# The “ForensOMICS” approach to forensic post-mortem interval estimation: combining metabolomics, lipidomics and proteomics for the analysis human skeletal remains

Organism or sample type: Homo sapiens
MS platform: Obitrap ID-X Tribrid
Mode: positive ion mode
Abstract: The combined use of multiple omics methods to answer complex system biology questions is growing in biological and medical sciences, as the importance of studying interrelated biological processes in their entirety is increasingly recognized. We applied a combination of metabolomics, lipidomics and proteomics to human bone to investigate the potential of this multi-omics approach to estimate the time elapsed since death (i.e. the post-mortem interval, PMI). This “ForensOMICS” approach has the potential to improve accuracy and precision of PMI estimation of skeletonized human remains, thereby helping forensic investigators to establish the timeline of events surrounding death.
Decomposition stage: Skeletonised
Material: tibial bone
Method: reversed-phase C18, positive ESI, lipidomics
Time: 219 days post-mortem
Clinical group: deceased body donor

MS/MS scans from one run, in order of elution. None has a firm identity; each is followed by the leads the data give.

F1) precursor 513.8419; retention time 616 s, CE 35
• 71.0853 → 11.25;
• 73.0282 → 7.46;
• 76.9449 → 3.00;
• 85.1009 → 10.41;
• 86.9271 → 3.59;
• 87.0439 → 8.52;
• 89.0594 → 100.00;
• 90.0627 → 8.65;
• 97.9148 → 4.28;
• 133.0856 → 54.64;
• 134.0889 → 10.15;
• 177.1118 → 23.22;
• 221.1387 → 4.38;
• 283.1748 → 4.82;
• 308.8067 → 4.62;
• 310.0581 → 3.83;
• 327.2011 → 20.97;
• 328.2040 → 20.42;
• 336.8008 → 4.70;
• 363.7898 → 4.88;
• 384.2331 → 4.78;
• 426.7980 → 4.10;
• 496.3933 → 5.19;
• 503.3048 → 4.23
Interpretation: Low-mass fragments fit 89.0594 C4H9O2+, 87.0439 C4H7O2+, 85.1009 C6H13+, 73.0282 C3H5O2+, 71.0853 C5H11+.

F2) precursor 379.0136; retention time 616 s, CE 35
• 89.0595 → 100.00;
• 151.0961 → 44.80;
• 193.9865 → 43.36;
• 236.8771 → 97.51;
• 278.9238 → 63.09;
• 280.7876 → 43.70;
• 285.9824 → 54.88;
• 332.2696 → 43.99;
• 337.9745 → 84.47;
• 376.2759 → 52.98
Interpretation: Reads as inorganic or metal-containing ion. Estimated probability 0.65.

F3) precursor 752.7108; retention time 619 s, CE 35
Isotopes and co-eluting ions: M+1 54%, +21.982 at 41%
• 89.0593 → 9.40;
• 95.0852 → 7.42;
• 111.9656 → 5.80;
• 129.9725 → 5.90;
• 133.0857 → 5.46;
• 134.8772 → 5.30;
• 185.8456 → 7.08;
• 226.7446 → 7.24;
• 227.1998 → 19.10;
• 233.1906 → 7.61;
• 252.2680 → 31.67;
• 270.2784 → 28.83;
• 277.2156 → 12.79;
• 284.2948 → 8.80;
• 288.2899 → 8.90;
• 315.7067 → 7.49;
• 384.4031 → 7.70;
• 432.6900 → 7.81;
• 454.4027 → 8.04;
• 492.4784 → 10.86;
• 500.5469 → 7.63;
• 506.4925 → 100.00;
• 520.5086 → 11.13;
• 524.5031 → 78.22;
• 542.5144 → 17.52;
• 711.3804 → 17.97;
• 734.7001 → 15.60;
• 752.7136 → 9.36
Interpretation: Tentatively CCCCCCCCCCCCCCC(O)C(CO)NC(=O)CC(CCCCCCCCCCCCC)OC(=O)CCCCCCCCCCCCC or a related isomer (C47H93NO5, [M+H]+). Estimated probability 0.59.
Structure candidates for C47H93NO5 [M+H]+, most likely first: CCCCCCCCCCCCCCC(O)C(CO)NC(=O)CC(CCCCCCCCCCCCC)OC(=O)CCCCCCCCCCCCC (59%); CCCCCCCCCCCCCCC(O)C(CO)NC(=O)CCCCCCCCCCCCCCCOC(=O)CCCCCCCCCCCCC (6%); none of these (35%)
Peaks: m/z 95.0852 C7H11+; m/z 227.1998 C14H27O2+; m/z 252.2680 C17H34N+; m/z 270.2784 C17H36NO+; m/z 277.2156 C18H29O2+; m/z 284.2948 C18H38NO+; m/z 288.2899 C17H38NO2+; m/z 506.4925 C33H64NO2+; m/z 520.5086 C34H66NO2+; m/z 524.5031 C33H66NO3+; m/z 542.5144 C33H68NO4+; m/z 734.7001 C47H92NO4+ (H2O lost); m/z 752.7136 precursor

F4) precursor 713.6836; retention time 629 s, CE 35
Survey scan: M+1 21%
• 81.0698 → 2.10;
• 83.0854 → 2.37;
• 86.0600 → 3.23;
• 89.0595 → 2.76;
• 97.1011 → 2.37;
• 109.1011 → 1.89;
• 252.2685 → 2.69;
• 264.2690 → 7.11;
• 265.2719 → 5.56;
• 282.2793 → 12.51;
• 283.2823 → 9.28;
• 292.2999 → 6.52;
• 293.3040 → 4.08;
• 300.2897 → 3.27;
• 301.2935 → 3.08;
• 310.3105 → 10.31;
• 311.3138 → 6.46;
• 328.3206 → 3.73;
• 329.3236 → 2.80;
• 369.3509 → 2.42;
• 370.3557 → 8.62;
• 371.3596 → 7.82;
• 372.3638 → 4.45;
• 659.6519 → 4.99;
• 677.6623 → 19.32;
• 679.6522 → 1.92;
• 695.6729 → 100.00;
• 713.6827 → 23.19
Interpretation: Tentative composition C44H90NO5+. The selected precursor is its M+1 isotope peak.

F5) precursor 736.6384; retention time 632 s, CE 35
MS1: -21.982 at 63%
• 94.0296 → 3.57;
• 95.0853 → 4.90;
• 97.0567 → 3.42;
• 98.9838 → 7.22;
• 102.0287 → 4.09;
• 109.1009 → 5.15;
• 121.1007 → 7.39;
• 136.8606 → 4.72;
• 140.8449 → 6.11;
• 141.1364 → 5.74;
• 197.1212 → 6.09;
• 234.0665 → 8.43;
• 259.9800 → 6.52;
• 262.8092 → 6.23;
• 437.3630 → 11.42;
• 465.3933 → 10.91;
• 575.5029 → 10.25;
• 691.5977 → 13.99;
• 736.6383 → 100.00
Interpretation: Low-mass fragments fit 121.1007 C9H13+, 109.1009 C8H13+, 95.0853 C7H11+.

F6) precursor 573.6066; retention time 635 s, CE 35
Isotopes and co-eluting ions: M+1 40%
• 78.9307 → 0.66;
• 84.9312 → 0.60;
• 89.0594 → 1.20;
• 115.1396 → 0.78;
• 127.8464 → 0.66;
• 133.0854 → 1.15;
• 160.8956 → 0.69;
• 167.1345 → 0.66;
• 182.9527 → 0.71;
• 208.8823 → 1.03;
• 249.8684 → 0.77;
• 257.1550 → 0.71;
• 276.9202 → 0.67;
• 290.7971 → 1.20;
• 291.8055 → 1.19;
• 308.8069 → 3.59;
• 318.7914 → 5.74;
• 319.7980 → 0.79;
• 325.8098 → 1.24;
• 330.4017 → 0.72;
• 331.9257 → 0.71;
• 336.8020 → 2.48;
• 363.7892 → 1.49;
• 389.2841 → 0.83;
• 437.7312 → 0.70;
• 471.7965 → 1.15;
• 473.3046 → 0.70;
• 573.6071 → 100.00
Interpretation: Reads as inorganic or metal-containing ion. Estimated probability 0.65.

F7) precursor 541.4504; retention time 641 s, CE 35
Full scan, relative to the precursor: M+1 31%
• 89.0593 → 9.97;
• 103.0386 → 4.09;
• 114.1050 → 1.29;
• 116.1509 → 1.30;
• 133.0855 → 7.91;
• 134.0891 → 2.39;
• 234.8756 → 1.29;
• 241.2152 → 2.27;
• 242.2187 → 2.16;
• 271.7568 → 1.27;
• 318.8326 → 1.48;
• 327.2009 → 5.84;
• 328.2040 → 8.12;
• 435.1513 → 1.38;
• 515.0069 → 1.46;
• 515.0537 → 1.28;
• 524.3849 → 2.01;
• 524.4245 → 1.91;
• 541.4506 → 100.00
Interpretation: Likely formula C28H58O8 ([M+NH4]+, ion C28H62NO8+). The selected precursor is its M+1 isotope peak. Estimated probability 0.71.

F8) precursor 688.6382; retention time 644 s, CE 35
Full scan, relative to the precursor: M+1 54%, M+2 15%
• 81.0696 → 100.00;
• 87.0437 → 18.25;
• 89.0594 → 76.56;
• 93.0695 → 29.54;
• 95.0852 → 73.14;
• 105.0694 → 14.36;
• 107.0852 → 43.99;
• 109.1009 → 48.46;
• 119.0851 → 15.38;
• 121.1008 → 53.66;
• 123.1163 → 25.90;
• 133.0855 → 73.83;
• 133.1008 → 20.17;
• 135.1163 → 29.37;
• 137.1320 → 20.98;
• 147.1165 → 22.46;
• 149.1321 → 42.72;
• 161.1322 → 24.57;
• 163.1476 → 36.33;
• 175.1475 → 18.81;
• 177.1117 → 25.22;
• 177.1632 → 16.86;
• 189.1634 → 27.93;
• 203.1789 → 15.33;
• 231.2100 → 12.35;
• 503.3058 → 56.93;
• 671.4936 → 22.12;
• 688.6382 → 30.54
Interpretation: Low-mass fragments fit 163.1476 C12H19+, 161.1322 C12H17+, 149.1321 C11H17+, 147.1165 C11H15+, 137.1320 C10H17+, 135.1163 C10H15+, 123.1163 C9H15+, 121.1008 C9H13+, 119.0851 C9H11+, 109.1009 C8H13+, 107.0852 C8H11+, 105.0694 C8H9+, 95.0852 C7H11+, 93.0695 C7H9+, 89.0594 C4H9O2+, 87.0437 C4H7O2+, 81.0696 C6H9+.

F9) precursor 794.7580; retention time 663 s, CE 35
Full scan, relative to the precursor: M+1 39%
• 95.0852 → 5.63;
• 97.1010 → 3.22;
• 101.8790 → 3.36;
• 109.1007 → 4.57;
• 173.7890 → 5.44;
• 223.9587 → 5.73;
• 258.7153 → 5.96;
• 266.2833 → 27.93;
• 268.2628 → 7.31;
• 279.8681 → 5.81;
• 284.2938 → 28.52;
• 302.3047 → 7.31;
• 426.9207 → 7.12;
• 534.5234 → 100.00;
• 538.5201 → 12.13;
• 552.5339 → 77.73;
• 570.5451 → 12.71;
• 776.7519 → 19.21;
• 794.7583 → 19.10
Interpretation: Likely formula C50H99NO5 ([M+H]+, ion C50H100NO5+). Class: Fatty Acyls. Estimated probability 0.96.
Structure candidates for C50H99NO5 [M+H]+, most likely first: CCCCCCCCCCCCCCCC(O)C(CO)NC(=O)CC(CCCCCCCCCCCCCC)OC(=O)CCCCCCCCCCCCCC (30%); none of these (70%)
Peaks: m/z 95.0852 C7H11+; m/z 109.1007 C8H13+; m/z 266.2833 C18H36N+; m/z 268.2628 C17H34NO+; m/z 284.2938 C18H38NO+; m/z 302.3047 C18H40NO2+; m/z 534.5234 C35H68NO2+; m/z 552.5339 C35H70NO3+; m/z 570.5451 C35H72NO4+; m/z 794.7583 precursor

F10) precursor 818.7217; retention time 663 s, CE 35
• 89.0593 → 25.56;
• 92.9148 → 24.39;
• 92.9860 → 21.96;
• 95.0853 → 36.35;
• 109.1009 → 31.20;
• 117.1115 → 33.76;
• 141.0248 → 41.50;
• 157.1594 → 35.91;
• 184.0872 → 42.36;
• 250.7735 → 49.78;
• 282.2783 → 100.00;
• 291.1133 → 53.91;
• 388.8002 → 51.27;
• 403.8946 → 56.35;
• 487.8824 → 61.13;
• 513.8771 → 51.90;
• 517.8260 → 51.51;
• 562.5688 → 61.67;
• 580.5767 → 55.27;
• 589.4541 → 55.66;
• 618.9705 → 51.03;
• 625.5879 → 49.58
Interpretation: Tentative composition C51H96NO6+. Much of the strong signal is not assigned to this ion.

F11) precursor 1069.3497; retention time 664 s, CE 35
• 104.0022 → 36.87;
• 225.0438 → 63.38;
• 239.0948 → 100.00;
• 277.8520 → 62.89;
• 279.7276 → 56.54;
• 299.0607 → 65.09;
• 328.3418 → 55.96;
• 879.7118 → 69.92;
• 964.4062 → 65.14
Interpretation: Reads as siloxane background ion. A better scan would help confirm this. Estimated probability 0.93.

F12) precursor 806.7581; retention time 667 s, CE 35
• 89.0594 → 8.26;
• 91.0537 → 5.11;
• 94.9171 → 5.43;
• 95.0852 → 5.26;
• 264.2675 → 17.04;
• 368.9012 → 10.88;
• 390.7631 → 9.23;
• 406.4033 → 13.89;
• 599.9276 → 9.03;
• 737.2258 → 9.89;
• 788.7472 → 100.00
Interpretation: Likely formula C51H99NO5 ([M+H]+, ion C51H100NO5+). Estimated probability 0.75. The spectrum may be mixed.
Structure candidates for C51H99NO5 [M+H]+, most likely first: CCCCCCCCCCCCCCCCCCCCCC(=O)OCCCCCCC=CCCCC(=O)NC(CO)C(O)CCCCCCCCCCCCCC (11%); CCCCCCCCCCCCCCCCCCCCC(=O)OCCCCCCC=CCCCC(=O)NC(CO)C(O)CCCCCCCCCCCCCCC (9%); CCCCCCCCCCCCCCCCCCCC(=O)OCCCCCCC=CCCCC(=O)NC(CO)C(O)CCCCCCCCCCCCCCCC (9%); CCCCCCCCCCCCCCCCCCC(=O)OCCCCCCC=CCCCC(=O)NC(CO)C(O)CCCCCCCCCCCCCCCCC (5%); CCCCCCCCCCCCCCCCCCCCCC(=O)OCCCCCC=CCCCCCCCC(=O)NC(CO)C(O)CCCCCCCCCCC (4%); none of these (62%)
Peaks: m/z 91.0537 C7H7+; m/z 95.0852 C7H11+; m/z 264.2675 C18H34N+; m/z 406.4033 C27H52NO+; m/z 788.7472 C51H98NO4+ (H2O lost)

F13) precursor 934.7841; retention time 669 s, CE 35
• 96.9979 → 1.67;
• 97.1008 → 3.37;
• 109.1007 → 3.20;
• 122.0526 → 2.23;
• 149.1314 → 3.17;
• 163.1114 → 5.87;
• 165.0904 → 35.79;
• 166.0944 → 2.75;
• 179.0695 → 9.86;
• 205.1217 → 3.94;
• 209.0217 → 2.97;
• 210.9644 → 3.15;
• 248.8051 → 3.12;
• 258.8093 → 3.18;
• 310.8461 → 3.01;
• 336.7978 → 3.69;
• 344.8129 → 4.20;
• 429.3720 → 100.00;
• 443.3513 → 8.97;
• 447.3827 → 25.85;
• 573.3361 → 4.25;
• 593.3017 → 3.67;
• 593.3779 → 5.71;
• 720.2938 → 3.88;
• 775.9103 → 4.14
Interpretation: Tentatively Cc1c(C)c2c(c(C)c1O)CC(CC(=O)OC1Cc3c(C)c(O)c(C)c(C)c3OC1(C)CCCC(C)CCCC(C)CCCC(C)C)C(C)(CCCC(C)CCCC(C)CCCC(C)C)O2 or a related isomer (C60H100O6, [M+NH4]+). Class: Prenol lipids. Estimated probability 0.51.
Structure candidates for C60H100O6 [M+NH4]+, most likely first: Cc1c(C)c2c(c(C)c1O)CC(CC(=O)OC1Cc3c(C)c(O)c(C)c(C)c3OC1(C)CCCC(C)CCCC(C)CCCC(C)C)C(C)(CCCC(C)CCCC(C)CCCC(C)C)O2 (30%); none of these (70%)
Peaks: m/z 163.1114 C11H15O+; m/z 165.0904 C10H13O2+; m/z 179.0695 C10H11O3+; m/z 429.3720 C29H49O2+; m/z 443.3513 C29H47O3+; m/z 447.3827 C29H51O3+

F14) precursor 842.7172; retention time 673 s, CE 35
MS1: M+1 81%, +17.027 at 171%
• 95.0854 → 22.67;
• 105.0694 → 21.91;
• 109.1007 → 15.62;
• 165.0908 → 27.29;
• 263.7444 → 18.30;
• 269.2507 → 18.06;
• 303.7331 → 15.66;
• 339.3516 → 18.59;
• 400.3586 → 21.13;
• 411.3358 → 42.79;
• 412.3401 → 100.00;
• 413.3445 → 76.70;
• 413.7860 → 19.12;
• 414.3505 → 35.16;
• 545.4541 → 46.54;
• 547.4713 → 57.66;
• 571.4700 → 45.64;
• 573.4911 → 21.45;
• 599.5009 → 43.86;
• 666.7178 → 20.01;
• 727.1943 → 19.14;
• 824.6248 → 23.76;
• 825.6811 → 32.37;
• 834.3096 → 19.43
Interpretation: Low-mass fragments fit 165.0908 C10H13O2+, 109.1007 C8H13+, 105.0694 C8H9+, 95.0854 C7H11+.

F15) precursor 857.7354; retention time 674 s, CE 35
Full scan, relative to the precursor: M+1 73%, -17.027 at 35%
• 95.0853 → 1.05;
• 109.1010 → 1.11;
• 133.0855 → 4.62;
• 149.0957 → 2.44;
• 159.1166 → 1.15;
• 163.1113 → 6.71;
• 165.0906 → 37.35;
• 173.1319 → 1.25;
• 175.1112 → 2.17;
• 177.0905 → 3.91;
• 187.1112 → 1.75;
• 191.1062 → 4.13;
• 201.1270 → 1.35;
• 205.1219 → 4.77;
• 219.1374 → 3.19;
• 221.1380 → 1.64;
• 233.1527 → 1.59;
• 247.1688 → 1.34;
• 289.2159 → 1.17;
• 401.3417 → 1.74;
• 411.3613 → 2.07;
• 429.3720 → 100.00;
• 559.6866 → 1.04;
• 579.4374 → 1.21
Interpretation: Tentative composition C58H97O4+. Another ion of the same compound would help confirm this. Estimated probability 0.55.
Peaks: m/z 163.1113 C11H15O+; m/z 165.0906 C10H13O2+; m/z 191.1062 C12H15O2+; m/z 205.1219 C13H17O2+; m/z 429.3720 C29H49O2+

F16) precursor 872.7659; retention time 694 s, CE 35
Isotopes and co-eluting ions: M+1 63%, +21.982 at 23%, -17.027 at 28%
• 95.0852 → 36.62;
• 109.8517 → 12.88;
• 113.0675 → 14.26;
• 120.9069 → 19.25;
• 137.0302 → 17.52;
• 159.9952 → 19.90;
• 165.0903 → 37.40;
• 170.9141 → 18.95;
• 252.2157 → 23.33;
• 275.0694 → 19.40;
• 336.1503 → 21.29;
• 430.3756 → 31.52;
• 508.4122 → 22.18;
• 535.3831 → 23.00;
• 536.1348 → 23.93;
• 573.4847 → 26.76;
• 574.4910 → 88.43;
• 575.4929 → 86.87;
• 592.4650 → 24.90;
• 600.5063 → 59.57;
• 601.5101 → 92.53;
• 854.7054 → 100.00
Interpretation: Ion formula C55H102NO6+; adduct and structure open.

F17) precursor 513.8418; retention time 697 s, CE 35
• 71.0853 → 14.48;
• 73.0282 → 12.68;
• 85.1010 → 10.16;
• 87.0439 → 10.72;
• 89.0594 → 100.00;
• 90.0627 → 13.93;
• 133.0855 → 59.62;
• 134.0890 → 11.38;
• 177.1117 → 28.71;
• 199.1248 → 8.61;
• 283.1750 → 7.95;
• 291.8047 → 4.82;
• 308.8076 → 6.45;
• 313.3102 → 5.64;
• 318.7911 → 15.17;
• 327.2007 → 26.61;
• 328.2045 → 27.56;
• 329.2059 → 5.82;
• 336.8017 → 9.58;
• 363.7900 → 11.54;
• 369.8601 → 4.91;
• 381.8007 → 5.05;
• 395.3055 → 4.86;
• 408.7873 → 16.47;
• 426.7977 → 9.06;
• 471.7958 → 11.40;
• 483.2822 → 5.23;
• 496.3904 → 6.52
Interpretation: Low-mass fragments fit 89.0594 C4H9O2+, 87.0439 C4H7O2+, 85.1010 C6H13+, 73.0282 C3H5O2+, 71.0853 C5H11+. The spectrum may be mixed.

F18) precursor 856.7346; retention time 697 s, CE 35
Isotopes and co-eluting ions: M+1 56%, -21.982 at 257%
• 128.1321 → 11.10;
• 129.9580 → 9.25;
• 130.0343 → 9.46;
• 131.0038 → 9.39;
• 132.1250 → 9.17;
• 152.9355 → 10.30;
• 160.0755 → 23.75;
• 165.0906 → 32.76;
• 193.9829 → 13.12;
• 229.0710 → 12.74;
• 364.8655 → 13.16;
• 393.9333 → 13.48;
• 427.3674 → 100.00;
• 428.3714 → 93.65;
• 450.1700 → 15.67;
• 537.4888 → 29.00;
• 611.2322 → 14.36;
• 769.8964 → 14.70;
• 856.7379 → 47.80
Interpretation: Tentative composition C52H99NNaO6+. Another ion of the same compound would help confirm this.

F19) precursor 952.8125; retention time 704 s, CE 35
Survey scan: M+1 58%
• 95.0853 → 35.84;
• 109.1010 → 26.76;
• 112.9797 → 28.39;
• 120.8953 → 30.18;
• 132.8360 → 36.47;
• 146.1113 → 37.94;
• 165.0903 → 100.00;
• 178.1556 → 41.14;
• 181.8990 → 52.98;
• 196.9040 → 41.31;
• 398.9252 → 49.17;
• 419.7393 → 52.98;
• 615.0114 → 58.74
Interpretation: Tentative composition C61H108NO6+. The selected precursor is its M+2 isotope peak.
